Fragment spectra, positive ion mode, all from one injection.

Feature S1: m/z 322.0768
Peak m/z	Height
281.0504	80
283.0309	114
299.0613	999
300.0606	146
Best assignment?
Reads as siloxane background ion. RT = 7.6 min

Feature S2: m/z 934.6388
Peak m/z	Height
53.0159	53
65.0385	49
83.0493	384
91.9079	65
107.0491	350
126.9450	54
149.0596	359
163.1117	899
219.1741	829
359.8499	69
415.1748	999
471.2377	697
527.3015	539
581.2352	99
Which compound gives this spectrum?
Tentatively CC(C)(C)c1cc(CCC(=O)OCC(CO)(COC(=O)CCc2cc(C(C)(C)C)c(O)c(C(C)(C)C)c2)COC(=O)CCc2cc(C(C)(C)C)c(O)c(C(C)(C)C)c2)cc(C(C)(C)C)c1O (C56H84O10, [M+NH4]+). Class: Benzene and substituted derivatives. RT = 9.6 min.
Ranked candidates for C56H84O10 [M+NH4]+: 0.65 CC(C)(C)c1cc(CCC(=O)OCC(CO)(COC(=O)CCc2cc(C(C)(C)C)c(O)c(C(C)(C)C)c2)COC(=O)CCc2cc(C(C)(C)C)c(O)c(C(C)(C)C)c2)cc(C(C)(C)C)c1O; 0.35 other
Peak formulas, by exact mass: 581.2352 = C32H37O10+; 527.3015 = C31H43O7+; 471.2377 = C27H35O7+; 415.1748 = C23H27O7+; 219.1741 = C15H23O+; 163.1117 = C11H15O+; 149.0596 = C9H9O2+; 107.0491 = C7H7O+; 83.0493 = C5H7O+; 65.0385 = C5H5+

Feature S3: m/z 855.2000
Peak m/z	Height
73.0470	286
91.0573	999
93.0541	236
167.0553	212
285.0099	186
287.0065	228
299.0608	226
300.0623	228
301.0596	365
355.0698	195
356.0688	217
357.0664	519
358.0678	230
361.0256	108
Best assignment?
No confident formula. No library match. RT = 10.2 min

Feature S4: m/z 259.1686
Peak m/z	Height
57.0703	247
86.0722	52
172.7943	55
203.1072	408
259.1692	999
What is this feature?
Ion C17H23O2+, likely [M+H]+ of C17H22O2; structure open. RT = 10.3 min.
Ranked candidates for C17H22O2 [M+H]+: 0.08 3-(3,5-ditert-butyl-2-hydroxyphenyl)prop-2-ynal, CC(C)(C)c1cc(C#CC=O)c(O)c(C(C)(C)C)c1; 0.03 1-(3,5-ditert-butyl-4-hydroxyphenyl)prop-2-yn-1-one, C#CC(=O)c1cc(C(C)(C)C)c(O)c(C(C)(C)C)c1; 0.89 other
Peak formulas, by exact mass: 259.1692 = C17H23O2+ precursor; 203.1072 = C13H15O2+ loss of C4H8; 57.0703 = C4H9+

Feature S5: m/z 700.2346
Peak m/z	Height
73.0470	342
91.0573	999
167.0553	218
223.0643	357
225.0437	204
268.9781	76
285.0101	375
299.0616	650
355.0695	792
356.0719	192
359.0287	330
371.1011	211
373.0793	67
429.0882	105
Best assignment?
Reads as siloxane background ion. RT = 10.4 min

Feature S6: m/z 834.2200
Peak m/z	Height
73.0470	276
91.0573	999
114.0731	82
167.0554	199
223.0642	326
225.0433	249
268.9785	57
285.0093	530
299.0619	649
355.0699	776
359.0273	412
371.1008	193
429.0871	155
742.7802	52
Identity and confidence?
Reads as siloxane background ion. RT = 10.8 min

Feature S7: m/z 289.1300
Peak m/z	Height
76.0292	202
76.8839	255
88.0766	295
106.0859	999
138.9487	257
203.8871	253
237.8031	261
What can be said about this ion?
No confident formula. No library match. RT = 11.7 min

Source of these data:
Source given for the study: food fermentation metagenome
Mass spectrometer: Q Exactive
Preparation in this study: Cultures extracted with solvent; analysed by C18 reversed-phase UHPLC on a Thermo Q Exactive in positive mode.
Method: C18 RP-UHPLC positive, Q Exactive
Dataset: cheese cultures - Jan 2018
Keywords: cheese, bacteria, fungi, untargeted
